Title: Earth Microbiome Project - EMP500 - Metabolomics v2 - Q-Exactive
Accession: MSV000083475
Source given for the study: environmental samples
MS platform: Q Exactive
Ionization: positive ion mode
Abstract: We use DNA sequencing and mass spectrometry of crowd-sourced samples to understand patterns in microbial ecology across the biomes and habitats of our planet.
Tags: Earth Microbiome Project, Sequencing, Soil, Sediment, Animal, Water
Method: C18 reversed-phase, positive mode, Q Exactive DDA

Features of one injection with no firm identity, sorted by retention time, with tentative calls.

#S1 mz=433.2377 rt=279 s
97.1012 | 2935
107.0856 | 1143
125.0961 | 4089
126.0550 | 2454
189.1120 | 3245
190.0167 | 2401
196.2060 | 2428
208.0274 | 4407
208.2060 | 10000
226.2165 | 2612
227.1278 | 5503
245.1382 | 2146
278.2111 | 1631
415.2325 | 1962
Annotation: By mass alone: 126.0550 C6H8NO2+, 125.0961 C8H13O+, 107.0856 C8H11+, 97.1012 C7H13+.

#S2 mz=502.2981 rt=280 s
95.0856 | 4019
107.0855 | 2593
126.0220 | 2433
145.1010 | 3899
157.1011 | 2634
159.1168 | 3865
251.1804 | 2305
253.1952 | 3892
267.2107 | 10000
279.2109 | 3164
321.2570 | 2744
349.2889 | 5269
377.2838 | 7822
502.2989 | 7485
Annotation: Tentative formulas, best first: C29H44NO4S+ (96% of fragment height). If C29H44NO4S+: main product ions: 377.2838 C27H37O+, 349.2889 C26H37+, 321.2570 C24H33+, 279.2109 C21H27+, 267.2107 C20H27+, 253.1952 C19H25+, 251.1804 C19H23+, 159.1168 C12H15+, 157.1011 C12H13+, 145.1010 C11H13+, 126.0220 C2H8NO3S+, 107.0855 C8H11+, 95.0856 C7H11+.

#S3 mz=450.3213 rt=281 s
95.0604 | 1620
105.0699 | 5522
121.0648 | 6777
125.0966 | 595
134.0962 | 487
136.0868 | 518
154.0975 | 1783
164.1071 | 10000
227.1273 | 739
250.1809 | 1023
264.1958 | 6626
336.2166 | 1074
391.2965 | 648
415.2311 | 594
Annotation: By mass alone: 164.1071 C10H14NO+, 154.0975 C7H12N3O+, 136.0868 C7H10N3+, 125.0966 C8H13O+, 121.0648 C8H9O+, 105.0699 C8H9+, 95.0604 C5H7N2+.

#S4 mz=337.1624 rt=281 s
81.0701 | 1946 [C6H9+]
95.0853 | 1078 [C7H11+]
99.0803 | 1024 [C6H11O+]
107.0857 | 830 [C8H11+]
109.0648 | 1873 [C7H9O+]
121.1014 | 809 [C9H13+]
125.0962 | 1214 [C8H13O+]
149.0574 | 2476 [C7H10NaO2+]
167.1065 | 861 [C10H15O2+]
169.0356 | 4136
211.0939 | 10000 [C9H16NaO4+]
291.1958 | 685
319.1898 | 687
337.1616 | 5406 [C16H26NaO6+ precursor]
Annotation: C16H26NaO6+; most likely C16H26O6 as [M+Na]+. No structure assigned. (p = 0.82)

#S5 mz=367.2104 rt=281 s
81.0701 | 505 [C6H9+]
99.0441 | 1188 [C5H7O2+]
125.0962 | 500 [C8H13O+]
162.9791 | 501
180.9896 | 2031
205.1224 | 1113 [C13H17O2+]
223.1331 | 832 [C13H19O3+]
229.0747 | 2019
247.0852 | 758
267.0914 | 696
285.1010 | 745
319.2251 | 1050
349.2009 | 751 [C20H29O5+ (loss of H2O)]
367.2100 | 10000 [C20H31O6+ precursor]
Annotation: Tentative composition C20H31O6+. This scan alone may not settle the call. (p = 0.86)

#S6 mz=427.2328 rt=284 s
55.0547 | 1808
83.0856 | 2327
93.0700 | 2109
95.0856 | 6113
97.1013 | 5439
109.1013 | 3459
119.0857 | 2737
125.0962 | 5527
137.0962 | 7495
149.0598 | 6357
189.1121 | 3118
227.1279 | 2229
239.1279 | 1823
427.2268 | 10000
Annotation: Tentative formulas, best first: C22H35O8+ (100% of fragment height). If C22H35O8+: peaks explained: 239.1279 C13H19O4+, 227.1279 C12H19O4+, 189.1121 C9H17O4+, 149.0598 C9H9O2+, 137.0962 C9H13O+, 125.0962 C8H13O+, 119.0857 C9H11+, 109.1013 C8H13+, 97.1013 C7H13+, 95.0856 C7H11+, 93.0700 C7H9+, 83.0856 C6H11+, 55.0547 C4H7+.

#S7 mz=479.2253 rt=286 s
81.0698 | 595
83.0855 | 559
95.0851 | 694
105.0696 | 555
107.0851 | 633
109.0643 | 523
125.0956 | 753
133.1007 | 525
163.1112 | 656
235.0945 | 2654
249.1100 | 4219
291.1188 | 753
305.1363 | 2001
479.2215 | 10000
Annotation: Tentative formulas, best first: C23H36NaO9+ (92% of fragment height). By mass alone: 133.1007 C10H13+, 125.0956 C8H13O+, 109.0643 C7H9O+, 107.0851 C8H11+, 105.0696 C8H9+, 95.0851 C7H11+, 83.0855 C6H11+, 81.0698 C6H9+.

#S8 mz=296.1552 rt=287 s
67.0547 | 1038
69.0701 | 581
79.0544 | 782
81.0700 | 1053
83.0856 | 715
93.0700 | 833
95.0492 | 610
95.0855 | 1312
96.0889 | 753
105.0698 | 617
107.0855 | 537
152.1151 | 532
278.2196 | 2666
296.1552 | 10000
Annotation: By mass alone: 95.0855 C7H11+, 95.0492 C6H7O+, 93.0700 C7H9+, 83.0856 C6H11+, 81.0700 C6H9+, 79.0544 C6H7+, 69.0701 C5H9+, 67.0547 C5H7+.

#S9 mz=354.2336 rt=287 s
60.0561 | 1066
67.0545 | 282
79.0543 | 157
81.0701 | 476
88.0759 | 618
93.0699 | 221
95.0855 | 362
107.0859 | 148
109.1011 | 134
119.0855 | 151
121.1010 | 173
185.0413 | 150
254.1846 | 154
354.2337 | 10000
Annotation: By mass alone: 121.1010 C9H13+, 119.0855 C9H11+, 109.1011 C8H13+, 107.0859 C8H11+, 95.0855 C7H11+, 93.0699 C7H9+, 88.0759 C4H10NO+, 81.0701 C6H9+, 79.0543 C6H7+, 67.0545 C5H7+.

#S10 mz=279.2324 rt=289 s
67.0546 | 3908 [C5H7+]
69.0702 | 1108 [C5H9+]
79.0543 | 1012 [C6H7+]
81.0700 | 6315 [C6H9+]
93.0699 | 1873 [C7H9+]
95.0855 | 6778 [C7H11+]
107.0856 | 1468 [C8H11+]
109.1012 | 2829 [C8H13+]
121.1011 | 1436 [C9H13+]
123.1168 | 1620 [C9H15+]
135.1168 | 1082 [C10H15+]
147.1170 | 998 [C11H15+]
219.0570 | 10000
279.2312 | 3813 [C18H31O2+ precursor]
Annotation: Ion formula C18H31O2+; adduct and structure open. (p = 1.00)

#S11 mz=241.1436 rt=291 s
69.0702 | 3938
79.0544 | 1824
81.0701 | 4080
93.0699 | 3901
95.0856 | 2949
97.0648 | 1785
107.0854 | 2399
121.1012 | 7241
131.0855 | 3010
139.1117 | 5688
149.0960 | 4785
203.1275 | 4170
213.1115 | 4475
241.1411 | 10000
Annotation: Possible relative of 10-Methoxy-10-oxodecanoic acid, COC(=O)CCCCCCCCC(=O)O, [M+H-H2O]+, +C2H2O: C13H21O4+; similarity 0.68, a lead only. Tentative formulas, best first: C13H21O4+ (97% of fragment height). If C13H21O4+: fragments: 213.1115 C11H17O4+, 203.1275 C10H19O4+, 149.0960 C10H13O+, 139.1117 C9H15O+, 131.0855 C10H11+, 121.1012 C9H13+, 107.0854 C8H11+, 97.0648 C6H9O+, 95.0856 C7H11+, 93.0699 C7H9+, 81.0701 C6H9+, 79.0544 C6H7+, 69.0702 C5H9+. Mass differences fit C2H4 to 213.1115, C6H10O4 to 95.0856.

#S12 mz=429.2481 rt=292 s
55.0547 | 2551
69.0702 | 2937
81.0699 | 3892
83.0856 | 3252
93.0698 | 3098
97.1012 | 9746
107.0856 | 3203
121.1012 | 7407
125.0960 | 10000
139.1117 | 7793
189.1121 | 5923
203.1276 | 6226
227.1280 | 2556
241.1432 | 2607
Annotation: Tentative formulas, best first: C22H37O8+ (96% of fragment height). If C22H37O8+: assigned ions: 241.1432 C13H21O4+, 227.1280 C12H19O4+, 203.1276 C10H19O4+, 189.1121 C9H17O4+, 139.1117 C9H15O+, 125.0960 C8H13O+, 121.1012 C9H13+, 107.0856 C8H11+, 97.1012 C7H13+, 93.0698 C7H9+, 83.0856 C6H11+, 81.0699 C6H9+, 69.0702 C5H9+, 55.0547 C4H7+.

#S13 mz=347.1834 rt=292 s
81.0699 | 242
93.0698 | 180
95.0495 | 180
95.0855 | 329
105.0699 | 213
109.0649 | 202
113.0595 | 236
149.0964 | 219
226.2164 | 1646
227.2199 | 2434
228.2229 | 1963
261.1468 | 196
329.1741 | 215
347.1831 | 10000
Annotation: Tentative composition C18H28NaO5+. This scan alone may not settle the call.

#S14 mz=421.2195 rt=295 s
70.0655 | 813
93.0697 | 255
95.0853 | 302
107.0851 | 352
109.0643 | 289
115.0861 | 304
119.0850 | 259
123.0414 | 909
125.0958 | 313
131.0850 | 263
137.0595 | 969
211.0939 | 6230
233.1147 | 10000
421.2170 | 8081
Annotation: Tentative formulas, best first: C21H34NaO7+ (91% of fragment height). By mass alone: 70.0655 C4H8N+.

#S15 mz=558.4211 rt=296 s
57.0340 | 850 [C3H5O+]
59.0496 | 10000 [C3H7O+]
67.0546 | 419 [C5H7+]
81.0698 | 486 [C6H9+]
86.0965 | 2424
95.0858 | 505 [C7H11+]
104.1070 | 723
115.0753 | 358
117.0910 | 3904 [C6H13O2+]
146.9818 | 3401
175.1329 | 1137 [C9H19O3+]
233.1750 | 331
375.2504 | 3857
499.2434 | 2128
Annotation: Ion formula C27H60NO10+; adduct and structure open. Class: Organooxygen compounds. This scan alone may not settle the call. (p = 0.96)

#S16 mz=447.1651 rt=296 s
70.0654 | 563
89.0597 | 1746 [C4H9O2+]
93.0700 | 376
99.0440 | 341
105.0333 | 1886 [C7H5O+]
107.0854 | 345
121.1013 | 340
137.0459 | 895
149.0234 | 4285 [C8H5O3+]
149.0598 | 10000 [C9H9O2+]
193.0858 | 1270 [C11H13O3+]
222.2216 | 656
411.2206 | 1488
429.2302 | 1221
Annotation: Tentative composition C23H27O9+. (p = 0.70).
Ranked candidates for C23H26O9 [M+H]+: O=C(OCCOCCOC(=O)c1ccccc1C(=O)OCCOCCO)c1ccccc1 (in silico) (0.09); O=C(OCCOCCOCCOCCOC(=O)c1ccccc1C(=O)O)c1ccccc1 (in silico) (0.03); none of these (0.88)

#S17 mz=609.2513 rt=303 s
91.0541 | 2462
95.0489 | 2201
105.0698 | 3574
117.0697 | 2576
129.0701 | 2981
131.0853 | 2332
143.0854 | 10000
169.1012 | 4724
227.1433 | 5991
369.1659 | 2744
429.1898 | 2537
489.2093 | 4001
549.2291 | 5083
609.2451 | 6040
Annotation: Mass differences fit C2H4O2 to 549.2291. By mass alone: 169.1012 C13H13+, 143.0854 C11H11+, 131.0853 C10H11+, 129.0701 C10H9+, 117.0697 C9H9+, 105.0698 C8H9+, 95.0489 C6H7O+, 91.0541 C7H7+. Commonly read as 91.0541 (benzyl or tropylium), though other structures fit.

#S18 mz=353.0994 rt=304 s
67.0545 | 998 [C5H7+]
69.0702 | 1065 [C5H9+]
79.0543 | 974 [C6H7+]
81.0699 | 1633 [C6H9+]
83.0855 | 974 [C6H11+]
93.0699 | 1782 [C7H9+]
95.0854 | 1926 [C7H11+]
107.0854 | 1542 [C8H11+]
109.1011 | 1430 [C8H13+]
121.1012 | 972 [C9H13+]
123.0801 | 968 [C8H11O+]
125.0961 | 930 [C8H13O+]
209.1171 | 1229
353.1001 | 10000 [C18H18NaO6+ precursor]
Annotation: Tentative composition C18H18NaO6+. (p = 0.63)

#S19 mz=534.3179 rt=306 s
60.0812 | 290
86.0965 | 1274 [C5H12N+]
104.1069 | 1605 [C5H14NO+]
124.9997 | 567 [C2H6O4P+]
184.0732 | 10000 [C5H15NO4P+]
534.3163 | 338 [C26H49NO8P+ precursor]
Annotation: Probably PC 18:2, C26H48NO8P, as [M+H]+. (p = 0.72)

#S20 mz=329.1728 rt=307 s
55.0547 | 1110 [C4H7+]
57.0703 | 2864 [C4H9+]
67.0545 | 1190 [C5H7+]
69.0702 | 1072 [C5H9+]
83.0491 | 1152 [C5H7O+]
93.0697 | 1349 [C7H9+]
95.0854 | 1425 [C7H11+]
99.0806 | 1149 [C6H11O+]
101.0596 | 1656 [C5H9O2+]
111.0440 | 1337 [C6H7O2+]
127.1116 | 1256 [C8H15O+]
129.0543 | 1541 [C6H9O3+]
311.2007 | 1218
329.1716 | 10000 [C18H26NaO4+ precursor]
Annotation: Tentative composition C18H26NaO4+. This ion alone may not settle the call. (p = 0.57)

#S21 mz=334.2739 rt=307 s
69.0700 | 338 [C5H9+]
79.0541 | 240 [C6H7+]
80.0496 | 2244 [C5H6N+]
81.0698 | 301 [C6H9+]
83.0853 | 222 [C6H11+]
93.0696 | 254 [C7H9+]
97.1009 | 189 [C7H13+]
105.0336 | 654 [C7H5O+]
105.0695 | 231 [C8H9+]
125.0957 | 191 [C8H13O+]
163.0751 | 202 [C10H11O2+]
242.2464 | 405
316.1943 | 221
334.2722 | 10000 [C21H36NO2+ precursor]
Annotation: [M]+ of C21H36NO2; a weak lead is 16-pyridin-1-ium-1-ylhexadecanoic acid, O=C(O)CCCCCCCCCCCCCCC[n+]1ccccc1 or something close to it. (p = 0.67).
Ranked candidates for C21H36NO2 [M]+: 16-pyridin-1-ium-1-ylhexadecanoic acid, O=C(O)CCCCCCCCCCCCCCC[n+]1ccccc1 (0.67); none of these (0.33)

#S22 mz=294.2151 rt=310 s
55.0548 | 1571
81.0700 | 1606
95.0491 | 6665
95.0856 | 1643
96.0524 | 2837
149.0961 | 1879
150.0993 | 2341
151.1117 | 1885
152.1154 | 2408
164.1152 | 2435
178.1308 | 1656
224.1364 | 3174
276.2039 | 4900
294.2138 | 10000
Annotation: Ion formula C18H29O3+; adduct and structure open. The selected precursor is its M+1 isotope peak. (p = 0.98)

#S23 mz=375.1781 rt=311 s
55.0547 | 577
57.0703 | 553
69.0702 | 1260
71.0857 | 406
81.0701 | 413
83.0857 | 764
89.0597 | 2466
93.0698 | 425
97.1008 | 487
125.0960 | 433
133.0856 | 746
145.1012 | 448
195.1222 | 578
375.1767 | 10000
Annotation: Tentative formulas, best first: C14H32O9P+ (92% of fragment height); C19H28NaO6+ (92% of fragment height). By mass alone: 145.1012 C11H13+, 133.0856 C6H13O3+, 125.0960 C8H13O+, 97.1008 C7H13+, 93.0698 C7H9+, 89.0597 C4H9O2+, 83.0857 C6H11+, 81.0701 C6H9+, 71.0857 C5H11+, 69.0702 C5H9+, 57.0703 C4H9+, 55.0547 C4H7+. Commonly read as 133.0856 (polyethylene glycol unit), 89.0597 (polyethylene glycol unit), though other structures fit.

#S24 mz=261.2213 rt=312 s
67.0546 | 1575 [C5H7+]
81.0701 | 2496 [C6H9+]
93.0699 | 2158 [C7H9+]
95.0855 | 2362 [C7H11+]
105.0700 | 1644 [C8H9+]
107.0855 | 1793 [C8H11+]
121.1011 | 1888 [C9H13+]
133.1012 | 1948 [C10H13+]
135.1168 | 1857 [C10H15+]
145.1011 | 1965 [C11H13+]
147.1167 | 2164 [C11H15+]
159.1170 | 1606 [C12H15+]
243.2106 | 3931 [C18H27+ (loss of H2O)]
261.2211 | 10000 [C18H29O+ precursor]
Annotation: A weak lead: FA 18:3, C18H30O2, [M+H-H2O]+. (p = 0.53)

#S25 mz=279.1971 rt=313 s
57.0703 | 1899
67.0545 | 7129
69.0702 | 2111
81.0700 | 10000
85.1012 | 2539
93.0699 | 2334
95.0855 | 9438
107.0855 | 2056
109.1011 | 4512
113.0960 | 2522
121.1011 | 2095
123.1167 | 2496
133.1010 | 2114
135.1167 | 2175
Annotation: By mass alone: 135.1167 C10H15+, 133.1010 C10H13+, 123.1167 C9H15+, 121.1011 C9H13+, 113.0960 C7H13O+, 109.1011 C8H13+, 107.0855 C8H11+, 95.0855 C7H11+, 93.0699 C7H9+, 85.1012 C6H13+, 81.0700 C6H9+, 69.0702 C5H9+, 67.0545 C5H7+, 57.0703 C4H9+.

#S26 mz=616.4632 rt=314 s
57.0339 | 651 [C3H5O+]
59.0496 | 10000 [C3H7O+]
99.0805 | 210
115.0753 | 254
117.0909 | 3337 [C6H13O2+]
175.1328 | 1068 [C9H19O3+]
233.1759 | 234
Annotation: Likely PPG (10), CC(O)COC(C)COC(C)COC(C)COC(C)COC(C)COC(C)COC(C)COC(C)COC(C)CO (C30H62O11, [M+NH4]+). Class: Organooxygen compounds. (p = 0.81).
Ranked candidates for C30H62O11 [M+NH4]+: PPG (10), CC(O)COC(C)COC(C)COC(C)COC(C)COC(C)COC(C)COC(C)COC(C)COC(C)CO (0.81); CC(O)COC(C)COC(C)COC(C)COC(C)COCC(C)OCC(C)OCC(C)OCC(C)OCC(C)O (0.06); none of these (0.13)

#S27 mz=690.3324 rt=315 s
67.0545 | 1315 [C5H7+]
91.0542 | 1544 [C7H7+]
95.0491 | 2834 [C6H7O+]
117.0697 | 1266 [C9H9+]
129.0696 | 1403 [C10H9+]
131.0854 | 2032 [C10H11+]
141.0697 | 1448 [C11H9+]
143.0854 | 1364 [C11H11+]
155.0855 | 1123 [C12H11+]
169.1010 | 3044 [C13H13+]
195.1165 | 2437 [C15H15+]
211.1480 | 1310 [C16H19+]
253.1586 | 10000 [C18H21O+]
313.1798 | 2656 [C20H25O3+]
Annotation: C32H52NO15+; most likely C32H48O15 as [M+NH4]+. No structure assigned. (p = 0.82)

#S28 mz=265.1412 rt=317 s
67.0545 | 9756 [C5H7+]
69.0701 | 918 [C5H9+]
81.0700 | 10000 [C6H9+]
93.0698 | 1206 [C7H9+]
95.0855 | 6279 [C7H11+]
107.0855 | 1170 [C8H11+]
109.1011 | 4158 [C8H13+]
121.1011 | 1022 [C9H13+]
123.1167 | 4907 [C9H15+]
131.0855 | 857 [C10H11+]
135.1167 | 1088 [C10H15+]
149.1325 | 990 [C11H17+]
173.1325 | 1145 [C13H17+ (loss of H5NaO4)]
265.1408 | 4529 [C13H22NaO4+ precursor]
Annotation: C13H22NaO4+; most likely C13H22O4 as [M+Na]+. No structure assigned. (p = 0.75)

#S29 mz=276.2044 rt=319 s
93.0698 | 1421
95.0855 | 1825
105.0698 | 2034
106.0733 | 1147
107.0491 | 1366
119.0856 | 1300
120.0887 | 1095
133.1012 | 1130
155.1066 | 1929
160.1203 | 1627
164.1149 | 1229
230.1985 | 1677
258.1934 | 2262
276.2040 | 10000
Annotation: Tentative composition C18H27O2+. The selected precursor is its M+1 isotope peak. (p = 0.82)
